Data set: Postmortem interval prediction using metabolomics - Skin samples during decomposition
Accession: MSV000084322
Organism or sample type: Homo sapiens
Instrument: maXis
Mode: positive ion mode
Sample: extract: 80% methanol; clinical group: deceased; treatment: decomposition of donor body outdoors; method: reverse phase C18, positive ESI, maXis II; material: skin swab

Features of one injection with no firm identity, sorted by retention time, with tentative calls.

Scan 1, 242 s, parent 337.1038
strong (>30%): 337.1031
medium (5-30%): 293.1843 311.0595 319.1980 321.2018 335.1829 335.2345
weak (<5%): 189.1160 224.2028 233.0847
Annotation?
Best ion formula, uncertain: C18H18NaO5+. Another ion of the same compound would help confirm this.

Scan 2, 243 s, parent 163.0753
strong (>30%): 105.0342 [C7H5O+ (C3H6O lost)] 163.0757 [C10H11O2+ (precursor)]
weak (<5%): 106.0387
What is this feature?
Ion formula C10H11O2+; adduct and structure open. Possibly formed in the source.

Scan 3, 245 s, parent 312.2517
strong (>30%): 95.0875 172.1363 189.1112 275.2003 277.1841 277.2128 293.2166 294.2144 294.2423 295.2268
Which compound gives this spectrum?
Best ion formula, uncertain: C18H34NO3+. Some main peaks are unassigned, so the spectrum may be mixed.

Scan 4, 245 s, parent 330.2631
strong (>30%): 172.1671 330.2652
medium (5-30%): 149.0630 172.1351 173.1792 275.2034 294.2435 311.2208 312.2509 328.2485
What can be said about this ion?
Best ion formula, uncertain: C18H36NO4+.

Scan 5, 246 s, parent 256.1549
strong (>30%): 163.0753 [C10H11O2+ (C3H11NO2 lost)] 239.1268 [C13H19O4+ (NH3 lost)]
medium (5-30%): 105.0360 117.0926 [C6H13O2+ (C7H9NO2 lost)] 164.0748 240.1971
weak (<5%): 197.0110 215.0196 239.0635
What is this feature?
C13H22NO4+; most likely C13H18O4 as [M+NH4]+. No structure assigned. Class: Benzene and substituted derivatives. This scan alone may not settle the call.

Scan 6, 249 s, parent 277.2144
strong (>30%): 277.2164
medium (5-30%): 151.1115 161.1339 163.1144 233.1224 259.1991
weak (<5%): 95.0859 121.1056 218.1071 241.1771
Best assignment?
Best ion formula, uncertain: C18H29O2+. This scan alone may not settle the call.

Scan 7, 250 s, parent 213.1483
strong (>30%): 149.1298 159.1165 [C12H15+ (3 H2O lost)] 195.1397 [C12H19O2+ (H2O lost)] 213.1495 [C12H21O3+ (precursor)]
medium (5-30%): 93.0691 [C7H9+ (C5H12O3 lost)] 95.0836 150.1343 167.1452 177.1245 196.1438
What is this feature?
Ion formula C12H21O3+; adduct and structure open. This scan alone may not settle the call.

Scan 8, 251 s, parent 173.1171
strong (>30%): 109.1008 [C8H13+ (CH2O2 + H2O lost)] 173.1177 [C9H17O3+ (precursor)]
medium (5-30%): 91.0489 95.0849 [C7H11+ (C2H6O3 lost)] 111.0394 119.0828 131.1139 137.0902 155.1084 [C9H15O2+ (H2O lost)] 156.1212
What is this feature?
C9H17O3+; most likely C9H16O3 as [M+H]+. No structure assigned.
Ranked candidates for C9H16O3 [M+H]+: Hexacyclonate, O=C(O)CC1(CO)CCCCC1: 0.29; 3-hydroxy-4-methyl-2-propan-2-ylpent-4-enoic acid, C=C(C)C(O)C(C(=O)O)C(C)C: 0.05; something else: 0.66

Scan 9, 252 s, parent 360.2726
strong (>30%): 170.1547 [C10H20NO+ (C9H18O4 lost)] 360.2729 [C19H38NO5+ (precursor)]
medium (5-30%): 113.0982 163.0754 [C10H11O2+ (C9H27NO3 lost)] 170.1228 171.1563 200.1657 [C11H22NO2+ (C8H16O3 lost)] 214.1449 [C11H20NO3+ (C8H18O2 lost)] 228.1557 342.2645 [C19H36NO4+ (H2O lost)]
Identity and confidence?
Best ion formula, uncertain: C19H38NO5+.

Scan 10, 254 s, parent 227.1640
strong (>30%): 209.1545 [C13H21O2+ (H2O lost)] 227.1608
medium (5-30%): 151.0966 167.1411 185.1577 191.1415 [C13H19O+ (2 H2O lost)] 192.1409 209.0764 209.1164 210.1469
What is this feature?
C13H23O3+; most likely C13H22O3 as [M+H]+. No structure assigned.

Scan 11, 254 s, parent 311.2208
strong (>30%): 275.2013 [C18H27O2+ (2 H2O lost)] 293.2111 [C18H29O3+ (H2O lost)]
medium (5-30%): 95.0888 128.1398 163.1115 [C11H15O+ (C7H16O3 lost)] 257.1871 277.2139 291.1932 294.2148 309.2212
Annotation?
C18H31O4+; most likely C18H30O4 as [M+H]+. No structure assigned.

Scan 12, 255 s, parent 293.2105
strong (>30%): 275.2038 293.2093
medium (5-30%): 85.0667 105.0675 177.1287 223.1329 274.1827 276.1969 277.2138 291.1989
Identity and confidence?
Best ion formula, uncertain: C18H29O3+.

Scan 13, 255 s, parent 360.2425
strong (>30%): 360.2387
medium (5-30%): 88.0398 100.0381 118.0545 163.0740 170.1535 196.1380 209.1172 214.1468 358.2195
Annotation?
Fragments with one fitting formula: 88.0398 C3H6NO2+.

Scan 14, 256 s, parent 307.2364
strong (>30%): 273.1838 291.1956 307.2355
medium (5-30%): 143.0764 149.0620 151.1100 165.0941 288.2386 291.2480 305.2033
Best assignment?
Best ion formula, uncertain: C18H31N2O2+. Some main peaks are unassigned, so the spectrum may be mixed.

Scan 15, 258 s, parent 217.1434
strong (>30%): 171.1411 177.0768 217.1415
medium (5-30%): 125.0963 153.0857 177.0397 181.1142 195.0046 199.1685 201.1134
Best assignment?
Ion formula C11H21O4+; adduct and structure open. This scan alone may not settle the call.

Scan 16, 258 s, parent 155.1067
strong (>30%): 109.1016 [C8H13+ (CH2O2 lost)] 155.1086 [C9H15O2+ (precursor)]
medium (5-30%): 95.0863 [C7H11+ (C2H4O2 lost)] 109.0683 137.0987
weak (<5%): 91.0545 96.0529 110.1042
Which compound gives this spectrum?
C9H15O2+; most likely C9H14O2 as [M+H]+. No structure assigned. This scan alone may not settle the call.
Ranked candidates for C9H14O2 [M+H]+: 4-methyl-2-propan-2-yl-2,3-dihydropyran-6-one, CC1=CC(=O)OC(C(C)C)C1: 0.34; 2-nonen-4-olide, CCCCCC1C=CC(=O)O1: 0.14; 2-butan-2-yl-2,3-dihydropyran-6-one, CCC(C)C1CC=CC(=O)O1: 0.03; 2-butyl-3-methyl-2H-furan-5-one, CCCCC1OC(=O)C=C1C: 0.03; 2-(3-methylcyclohexen-1-yl)acetic acid, CC1C=C(CC(=O)O)CCC1: 0.03; something else: 0.43

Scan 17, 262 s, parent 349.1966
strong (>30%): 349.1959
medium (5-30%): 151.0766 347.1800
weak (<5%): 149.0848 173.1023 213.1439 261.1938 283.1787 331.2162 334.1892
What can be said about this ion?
Best ion formula, uncertain: C18H30NaO5+. Another ion of the same compound would help confirm this.

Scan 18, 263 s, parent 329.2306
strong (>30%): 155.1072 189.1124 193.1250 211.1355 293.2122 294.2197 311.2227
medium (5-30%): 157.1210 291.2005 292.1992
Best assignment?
Best ion formula, uncertain: C18H33O5+.

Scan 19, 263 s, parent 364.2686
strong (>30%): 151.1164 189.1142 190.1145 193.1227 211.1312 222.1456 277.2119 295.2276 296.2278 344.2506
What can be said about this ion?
Best ion formula, uncertain: C18H38NO6+. Some main peaks are unassigned, so the spectrum may be mixed.

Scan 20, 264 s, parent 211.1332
strong (>30%): 149.0596 [C9H9O2+ (C3H10O lost)] 193.1211 [C12H17O2+ (H2O lost)] 211.1334 [C12H19O3+ (precursor)]
medium (5-30%): 93.0697 [C7H9+ (C5H10O3 lost)] 95.0508 [C6H7O+ (C6H12O2 lost)] 105.0343 [C7H5O+ (C5H14O2 lost)] 111.0826 133.1023 [C10H13+ (C2H6O3 lost)] 150.0526 175.1098
What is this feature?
Best ion formula, uncertain: C12H19O3+.

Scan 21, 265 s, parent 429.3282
strong (>30%): 429.3315 [C23H45N2O5+ (precursor)]
medium (5-30%): 130.0495 [C5H8NO3+] 132.1031 [C6H14NO2+] 148.0625 205.0678 242.2107 [C14H28NO2+ (C9H17NO3 lost)] 293.2081 [C13H29N2O5+ (C10H16 lost)] 427.2198 427.2717 427.3269
Identity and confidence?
Best ion formula, uncertain: C23H45N2O5+. This scan alone may not settle the call.

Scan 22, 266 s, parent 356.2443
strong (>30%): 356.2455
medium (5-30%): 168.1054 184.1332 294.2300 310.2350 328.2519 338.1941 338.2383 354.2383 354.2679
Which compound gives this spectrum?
Mass differences fit CO to 328.2519.

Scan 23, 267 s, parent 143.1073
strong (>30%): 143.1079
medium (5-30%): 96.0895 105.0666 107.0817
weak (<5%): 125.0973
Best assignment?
Ion formula C8H15O2+; adduct and structure open. This scan alone may not settle the call.

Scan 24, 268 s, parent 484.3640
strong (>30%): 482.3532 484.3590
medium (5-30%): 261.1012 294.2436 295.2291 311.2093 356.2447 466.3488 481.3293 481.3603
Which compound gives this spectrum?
Tentative formulas, best first: C27H50NO6+ 0.22.

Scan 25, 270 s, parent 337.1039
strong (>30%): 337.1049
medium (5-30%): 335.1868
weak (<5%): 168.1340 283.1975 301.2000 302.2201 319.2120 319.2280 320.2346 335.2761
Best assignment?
Best ion formula, uncertain: C18H18NaO5+. Another ion of the same compound would help confirm this.

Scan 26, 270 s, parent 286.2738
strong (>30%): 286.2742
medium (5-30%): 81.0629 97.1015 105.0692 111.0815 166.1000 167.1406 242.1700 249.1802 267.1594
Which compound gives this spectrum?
Best ion formula, uncertain: C17H36NO2+.

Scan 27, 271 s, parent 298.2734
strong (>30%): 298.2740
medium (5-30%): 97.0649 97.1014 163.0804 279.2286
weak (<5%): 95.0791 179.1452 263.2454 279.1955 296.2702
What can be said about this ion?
Best ion formula, uncertain: C18H36NO2+.

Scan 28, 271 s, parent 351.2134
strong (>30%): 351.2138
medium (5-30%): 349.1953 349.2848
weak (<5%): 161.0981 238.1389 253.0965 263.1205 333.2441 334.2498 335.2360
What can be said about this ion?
Best ion formula, uncertain: C20H31O5+. This scan alone may not settle the call.

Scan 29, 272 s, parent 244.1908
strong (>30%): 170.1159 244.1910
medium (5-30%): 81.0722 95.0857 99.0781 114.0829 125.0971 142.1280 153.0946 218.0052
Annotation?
Best ion formula, uncertain: C13H26NO3+. Some main peaks are unassigned, so the spectrum may be mixed.

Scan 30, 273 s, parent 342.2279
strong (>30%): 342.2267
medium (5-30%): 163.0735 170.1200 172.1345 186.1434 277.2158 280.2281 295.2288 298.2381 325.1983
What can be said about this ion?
Best ion formula, uncertain: C18H32NO5+. This scan alone may not settle the call.

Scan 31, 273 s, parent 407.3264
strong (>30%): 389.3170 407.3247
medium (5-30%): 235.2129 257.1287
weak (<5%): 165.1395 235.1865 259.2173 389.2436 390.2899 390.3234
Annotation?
Mass differences fit H2O to 389.3170. Tentative formulas, best first: C24H43N2O3+ 0.75. If right, neutral C24H42N2O3, [M+H]+. Under C24H43N2O3+: main product ions: 389.3170 C24H41N2O2+, 259.2173 C17H27N2+, 165.1395 C10H17N2+.

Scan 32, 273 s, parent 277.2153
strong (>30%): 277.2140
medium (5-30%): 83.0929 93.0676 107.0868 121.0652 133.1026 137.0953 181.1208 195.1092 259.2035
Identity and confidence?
Best ion formula, uncertain: C18H29O2+.

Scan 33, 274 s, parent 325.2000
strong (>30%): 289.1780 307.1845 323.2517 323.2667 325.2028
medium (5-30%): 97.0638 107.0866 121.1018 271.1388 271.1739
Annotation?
Best ion formula, uncertain: C18H29O5+.

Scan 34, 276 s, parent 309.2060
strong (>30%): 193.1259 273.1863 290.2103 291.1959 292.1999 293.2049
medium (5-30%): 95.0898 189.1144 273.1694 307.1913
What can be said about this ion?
Mass differences fit H2O to 291.1959, 2 H2O to 273.1863.
